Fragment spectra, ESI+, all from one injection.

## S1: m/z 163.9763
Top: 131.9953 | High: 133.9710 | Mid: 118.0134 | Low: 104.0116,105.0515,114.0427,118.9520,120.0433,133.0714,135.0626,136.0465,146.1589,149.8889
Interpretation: Likely inorganic or metal-containing ion. This scan alone may not settle the call. Estimated probability 0.75. Retention time: 18.5 min.

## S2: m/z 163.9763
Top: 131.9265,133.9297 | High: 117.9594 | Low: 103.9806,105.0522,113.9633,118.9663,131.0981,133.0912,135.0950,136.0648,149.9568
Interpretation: Likely inorganic or metal-containing ion. This scan alone may not settle the call. Estimated probability 0.76. Retention time: 18.5 min.

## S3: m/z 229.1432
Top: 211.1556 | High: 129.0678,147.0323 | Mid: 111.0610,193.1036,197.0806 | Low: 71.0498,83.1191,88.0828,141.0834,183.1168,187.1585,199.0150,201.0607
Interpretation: Best ion formula, uncertain: C12H21O4+. This scan alone may not settle the call. Some main peaks are unassigned, so the spectrum may be mixed. Retention time: 18.5 min.

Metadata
Sample origin: Homo sapiens
MS platform: LTQ Orbitrap Velos (Thermo Scientific)
Sample metadata: material: maternal plasma
Title: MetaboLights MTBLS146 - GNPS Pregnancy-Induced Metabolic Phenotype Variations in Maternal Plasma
Tags: Homo sapiens
Repository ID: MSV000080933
